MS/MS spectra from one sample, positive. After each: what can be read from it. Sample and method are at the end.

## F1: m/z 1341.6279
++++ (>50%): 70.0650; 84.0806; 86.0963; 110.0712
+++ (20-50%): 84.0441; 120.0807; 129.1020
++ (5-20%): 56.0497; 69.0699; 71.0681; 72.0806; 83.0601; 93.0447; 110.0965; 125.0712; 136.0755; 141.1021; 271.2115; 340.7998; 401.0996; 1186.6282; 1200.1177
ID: Small ions: 141.1021 C7H13N2O+, 136.0755 C8H10NO+, 129.1020 C6H13N2O+, 125.0712 C6H9N2O+, 120.0807 C8H10N+, 110.0965 C7H12N+, 110.0712 C5H8N3+, 93.0447 C5H5N2+, 86.0963 C5H12N+, 84.0806 C5H10N+, 84.0441 C4H6NO+, 83.0601 C4H7N2+, 72.0806 C4H10N+, 70.0650 C4H8N+, 69.0699 C5H9+, 56.0497 C3H6N+. Commonly read as 136.0755 (tyrosine immonium), 120.0807 (phenylalanine immonium), 110.0712 (histidine immonium), though other structures fit. No confident formula. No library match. RT = 4.7 min

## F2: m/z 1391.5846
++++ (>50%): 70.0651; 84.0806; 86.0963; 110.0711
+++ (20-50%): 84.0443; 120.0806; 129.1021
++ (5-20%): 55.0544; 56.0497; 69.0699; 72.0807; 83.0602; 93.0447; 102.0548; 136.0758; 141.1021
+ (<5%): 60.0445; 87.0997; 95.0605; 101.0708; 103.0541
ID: Small ions: 141.1021 C7H13N2O+, 136.0758 C8H10NO+, 129.1021 C6H13N2O+, 120.0806 C8H10N+, 110.0711 C5H8N3+, 102.0548 C4H8NO2+, 93.0447 C5H5N2+, 86.0963 C5H12N+, 84.0806 C5H10N+, 84.0443 C4H6NO+, 83.0602 C4H7N2+, 72.0807 C4H10N+, 70.0651 C4H8N+, 69.0699 C5H9+, 56.0497 C3H6N+, 55.0544 C4H7+. Commonly read as 120.0806 (phenylalanine immonium), 110.0711 (histidine immonium), 86.0963 (leucine or isoleucine immonium), though other structures fit. No confident formula. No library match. RT = 4.7 min

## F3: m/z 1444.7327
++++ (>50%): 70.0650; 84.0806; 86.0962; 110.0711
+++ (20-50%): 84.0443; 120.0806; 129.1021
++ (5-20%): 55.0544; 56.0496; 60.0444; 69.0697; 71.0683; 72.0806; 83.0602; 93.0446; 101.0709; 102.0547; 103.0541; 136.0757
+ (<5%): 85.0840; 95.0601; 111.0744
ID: Small ions: 136.0757 C8H10NO+, 129.1021 C6H13N2O+, 120.0806 C8H10N+, 110.0711 C5H8N3+, 103.0541 C8H7+, 102.0547 C4H8NO2+, 101.0709 C4H9N2O+, 93.0446 C5H5N2+, 86.0962 C5H12N+, 84.0806 C5H10N+, 84.0443 C4H6NO+, 83.0602 C4H7N2+, 72.0806 C4H10N+, 70.0650 C4H8N+, 69.0697 C5H9+, 60.0444 C2H6NO+, 56.0496 C3H6N+, 55.0544 C4H7+. Commonly read as 136.0757 (tyrosine immonium), 120.0806 (phenylalanine immonium), 110.0711 (histidine immonium), though other structures fit. No confident formula. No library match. RT = 4.7 min

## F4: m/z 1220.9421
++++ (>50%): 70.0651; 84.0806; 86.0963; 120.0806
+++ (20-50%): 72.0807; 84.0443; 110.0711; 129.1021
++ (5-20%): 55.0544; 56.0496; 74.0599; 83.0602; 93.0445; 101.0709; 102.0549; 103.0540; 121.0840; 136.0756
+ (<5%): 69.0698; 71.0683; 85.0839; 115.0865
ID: Small ions: 136.0756 C8H10NO+, 129.1021 C6H13N2O+, 120.0806 C8H10N+, 110.0711 C5H8N3+, 103.0540 C8H7+, 102.0549 C4H8NO2+, 101.0709 C4H9N2O+, 93.0445 C5H5N2+, 86.0963 C5H12N+, 84.0806 C5H10N+, 84.0443 C4H6NO+, 83.0602 C4H7N2+, 74.0599 C3H8NO+, 72.0807 C4H10N+, 70.0651 C4H8N+, 56.0496 C3H6N+, 55.0544 C4H7+. Commonly read as 136.0756 (tyrosine immonium), 120.0806 (phenylalanine immonium), 110.0711 (histidine immonium), though other structures fit. No confident formula. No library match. RT = 4.8 min

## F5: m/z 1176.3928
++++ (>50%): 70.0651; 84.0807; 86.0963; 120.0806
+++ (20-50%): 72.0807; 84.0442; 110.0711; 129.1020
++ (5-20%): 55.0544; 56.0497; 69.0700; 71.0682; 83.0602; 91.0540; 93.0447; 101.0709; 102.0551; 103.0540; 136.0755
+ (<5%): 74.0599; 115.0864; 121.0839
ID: Small ions: 136.0755 C8H10NO+, 129.1020 C6H13N2O+, 120.0806 C8H10N+, 110.0711 C5H8N3+, 103.0540 C8H7+, 102.0551 C4H8NO2+, 101.0709 C4H9N2O+, 93.0447 C5H5N2+, 91.0540 C7H7+, 86.0963 C5H12N+, 84.0807 C5H10N+, 84.0442 C4H6NO+, 83.0602 C4H7N2+, 72.0807 C4H10N+, 70.0651 C4H8N+, 69.0700 C5H9+, 56.0497 C3H6N+, 55.0544 C4H7+. Commonly read as 136.0755 (tyrosine immonium), 120.0806 (phenylalanine immonium), 110.0711 (histidine immonium), though other structures fit. No confident formula. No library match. RT = 4.8 min

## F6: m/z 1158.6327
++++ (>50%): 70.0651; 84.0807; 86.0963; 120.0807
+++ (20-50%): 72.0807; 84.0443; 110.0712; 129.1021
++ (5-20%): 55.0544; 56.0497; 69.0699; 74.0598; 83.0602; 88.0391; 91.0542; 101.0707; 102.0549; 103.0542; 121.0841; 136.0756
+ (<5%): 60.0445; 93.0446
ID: Small ions: 136.0756 C8H10NO+, 129.1021 C6H13N2O+, 120.0807 C8H10N+, 110.0712 C5H8N3+, 103.0542 C8H7+, 102.0549 C4H8NO2+, 101.0707 C4H9N2O+, 91.0542 C7H7+, 88.0391 C3H6NO2+, 86.0963 C5H12N+, 84.0807 C5H10N+, 84.0443 C4H6NO+, 83.0602 C4H7N2+, 74.0598 C3H8NO+, 72.0807 C4H10N+, 70.0651 C4H8N+, 69.0699 C5H9+, 56.0497 C3H6N+, 55.0544 C4H7+. Commonly read as 136.0756 (tyrosine immonium), 120.0807 (phenylalanine immonium), 110.0712 (histidine immonium), though other structures fit. No confident formula. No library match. RT = 4.8 min

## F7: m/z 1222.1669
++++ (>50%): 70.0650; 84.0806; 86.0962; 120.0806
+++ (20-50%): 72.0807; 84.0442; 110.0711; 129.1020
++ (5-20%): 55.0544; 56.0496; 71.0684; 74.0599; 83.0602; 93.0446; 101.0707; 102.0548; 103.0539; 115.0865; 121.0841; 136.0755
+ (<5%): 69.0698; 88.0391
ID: Small ions: 136.0755 C8H10NO+, 129.1020 C6H13N2O+, 120.0806 C8H10N+, 115.0865 C5H11N2O+, 110.0711 C5H8N3+, 103.0539 C8H7+, 102.0548 C4H8NO2+, 101.0707 C4H9N2O+, 93.0446 C5H5N2+, 86.0962 C5H12N+, 84.0806 C5H10N+, 84.0442 C4H6NO+, 83.0602 C4H7N2+, 74.0599 C3H8NO+, 72.0807 C4H10N+, 70.0650 C4H8N+, 56.0496 C3H6N+, 55.0544 C4H7+. Commonly read as 136.0755 (tyrosine immonium), 120.0806 (phenylalanine immonium), 110.0711 (histidine immonium), though other structures fit. No confident formula. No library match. RT = 4.8 min

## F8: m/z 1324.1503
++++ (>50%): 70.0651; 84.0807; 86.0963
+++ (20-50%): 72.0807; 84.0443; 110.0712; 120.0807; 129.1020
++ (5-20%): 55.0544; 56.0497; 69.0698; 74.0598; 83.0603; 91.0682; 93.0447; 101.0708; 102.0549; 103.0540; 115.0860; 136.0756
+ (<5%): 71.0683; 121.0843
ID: Small ions: 136.0756 C8H10NO+, 129.1020 C6H13N2O+, 120.0807 C8H10N+, 115.0860 C5H11N2O+, 110.0712 C5H8N3+, 103.0540 C8H7+, 102.0549 C4H8NO2+, 101.0708 C4H9N2O+, 93.0447 C5H5N2+, 86.0963 C5H12N+, 84.0807 C5H10N+, 84.0443 C4H6NO+, 83.0603 C4H7N2+, 74.0598 C3H8NO+, 72.0807 C4H10N+, 70.0651 C4H8N+, 69.0698 C5H9+, 56.0497 C3H6N+, 55.0544 C4H7+. Commonly read as 136.0756 (tyrosine immonium), 120.0807 (phenylalanine immonium), 110.0712 (histidine immonium), though other structures fit. No confident formula. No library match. RT = 4.9 min

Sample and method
Sample origin: Mus musculus
Instrument: Q Exactive
Study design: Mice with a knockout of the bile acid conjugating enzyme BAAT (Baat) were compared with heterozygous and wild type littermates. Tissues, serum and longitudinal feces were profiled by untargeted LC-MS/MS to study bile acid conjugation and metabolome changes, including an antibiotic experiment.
This injection: extract: 70% methanol; genotype: Baat knockout; material: blood serum
Study: BAAT knockout mouse metabolome
Accession: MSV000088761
